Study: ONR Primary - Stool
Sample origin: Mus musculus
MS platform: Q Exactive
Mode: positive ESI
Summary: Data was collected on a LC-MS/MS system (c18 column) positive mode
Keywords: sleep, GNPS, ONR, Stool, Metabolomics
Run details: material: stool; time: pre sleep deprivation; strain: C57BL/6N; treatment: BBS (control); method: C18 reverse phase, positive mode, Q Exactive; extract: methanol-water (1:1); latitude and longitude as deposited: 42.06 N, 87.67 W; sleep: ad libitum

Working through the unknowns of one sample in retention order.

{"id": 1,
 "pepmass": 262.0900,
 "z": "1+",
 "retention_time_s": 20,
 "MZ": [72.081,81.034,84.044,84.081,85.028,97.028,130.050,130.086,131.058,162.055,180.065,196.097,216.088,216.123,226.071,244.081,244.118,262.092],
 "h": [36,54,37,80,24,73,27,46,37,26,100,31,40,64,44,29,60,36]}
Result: Tentative composition C8H17NNaO7+. This ion alone may not settle the call. Confidence 0.85.
Peak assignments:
- 72.081 = C4H10N+ (loss of C4H7NaO7)
- 81.034 = C5H5O+ (loss of C3H12NNaO6)
- 84.044 = C4H6NO+ (loss of C4H11NaO6)
- 84.081 = C5H10N+ (loss of C3H7NaO7)
- 85.028 = C4H5O2+ (loss of C4H12NNaO5)
- 97.028 = C5H5O2+ (loss of C3H12NNaO5)
- 130.050 = C5H8NO3+ (loss of C3H9NaO4)
- 130.086 = C6H12NO2+ (loss of C2H5NaO5)
- 262.092 = C8H17NNaO7+ (precursor)

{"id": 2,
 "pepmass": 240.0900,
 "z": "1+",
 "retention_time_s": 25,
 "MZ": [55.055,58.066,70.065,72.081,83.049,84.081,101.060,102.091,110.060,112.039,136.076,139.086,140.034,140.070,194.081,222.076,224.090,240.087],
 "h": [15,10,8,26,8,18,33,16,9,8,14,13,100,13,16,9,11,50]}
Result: By mass alone: 136.076 C8H10NO+, 110.060 C6H8NO+, 102.091 C5H12NO+, 101.060 C5H9O2+, 84.081 C5H10N+, 83.049 C5H7O+, 72.081 C4H10N+, 70.065 C4H8N+, 58.066 C3H8N+, 55.055 C4H7+. Possible markers: 84.081 (lysine or pipecolate immonium).

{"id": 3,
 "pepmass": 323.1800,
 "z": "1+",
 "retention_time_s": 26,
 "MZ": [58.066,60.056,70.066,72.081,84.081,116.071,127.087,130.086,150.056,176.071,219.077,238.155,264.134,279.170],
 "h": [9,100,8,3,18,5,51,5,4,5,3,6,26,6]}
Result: By mass alone: 127.087 C6H11N2O+, 116.071 C5H10NO2+, 84.081 C5H10N+, 70.066 C4H8N+, 58.066 C3H8N+. Possible markers: 84.081 (lysine or pipecolate immonium).

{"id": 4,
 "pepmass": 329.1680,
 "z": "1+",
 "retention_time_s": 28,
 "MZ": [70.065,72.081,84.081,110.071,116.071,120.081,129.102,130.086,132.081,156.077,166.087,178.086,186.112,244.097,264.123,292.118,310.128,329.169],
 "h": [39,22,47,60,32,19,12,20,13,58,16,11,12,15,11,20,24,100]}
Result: By mass alone: 156.077 C6H10N3O2+, 132.081 C9H10N+, 130.086 C6H12NO2+, 129.102 C6H13N2O+, 120.081 C8H10N+, 116.071 C5H10NO2+, 110.071 C5H8N3+, 84.081 C5H10N+, 72.081 C4H10N+, 70.065 C4H8N+. Possible markers: 120.081 (phenylalanine immonium), 110.071 (histidine immonium), 84.081 (lysine or pipecolate immonium).

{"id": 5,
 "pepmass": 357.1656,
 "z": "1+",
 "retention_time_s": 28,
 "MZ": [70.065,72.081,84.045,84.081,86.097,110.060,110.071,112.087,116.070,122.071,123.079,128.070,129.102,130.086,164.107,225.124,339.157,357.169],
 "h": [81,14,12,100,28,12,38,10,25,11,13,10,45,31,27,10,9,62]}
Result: Neutral losses: C5H8O4 to 225.124. By mass alone: 130.086 C6H12NO2+, 129.102 C6H13N2O+, 122.071 C6H8N3+, 116.070 C5H10NO2+, 112.087 C5H10N3+, 110.071 C5H8N3+, 110.060 C6H8NO+, 86.097 C5H12N+, 84.081 C5H10N+, 84.045 C4H6NO+, 72.081 C4H10N+, 70.065 C4H8N+. Possible markers: 110.071 (histidine immonium), 86.097 (leucine or isoleucine immonium), 84.081 (lysine or pipecolate immonium).

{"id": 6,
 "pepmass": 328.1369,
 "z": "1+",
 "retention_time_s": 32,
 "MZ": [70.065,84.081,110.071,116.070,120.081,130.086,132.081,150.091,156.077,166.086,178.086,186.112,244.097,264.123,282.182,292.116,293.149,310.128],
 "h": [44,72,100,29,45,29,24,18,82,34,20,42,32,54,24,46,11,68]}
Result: Neutral losses: H2O to 310.128, 2 H2O to 292.116. By mass alone: 156.077 C6H10N3O2+, 150.091 C9H12NO+, 132.081 C9H10N+, 120.081 C8H10N+, 116.070 C5H10NO2+, 110.071 C5H8N3+, 84.081 C5H10N+, 70.065 C4H8N+. Possible markers: 120.081 (phenylalanine immonium), 110.071 (histidine immonium), 84.081 (lysine or pipecolate immonium).

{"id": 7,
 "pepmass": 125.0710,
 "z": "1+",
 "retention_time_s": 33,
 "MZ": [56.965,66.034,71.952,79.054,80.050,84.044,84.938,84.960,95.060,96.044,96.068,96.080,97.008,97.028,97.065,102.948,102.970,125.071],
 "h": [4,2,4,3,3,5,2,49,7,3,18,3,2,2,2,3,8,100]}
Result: Tentative composition C6H9N2O+.

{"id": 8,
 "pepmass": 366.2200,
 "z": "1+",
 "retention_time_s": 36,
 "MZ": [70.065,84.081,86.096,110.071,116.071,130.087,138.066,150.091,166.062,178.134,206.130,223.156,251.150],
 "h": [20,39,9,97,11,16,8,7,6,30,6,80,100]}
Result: By mass alone: 138.066 C6H8N3O+, 130.087 C6H12NO2+, 116.071 C5H10NO2+, 110.071 C5H8N3+, 86.096 C5H12N+, 84.081 C5H10N+, 70.065 C4H8N+. Possible markers: 110.071 (histidine immonium), 84.081 (lysine or pipecolate immonium), 70.065 (proline immonium).
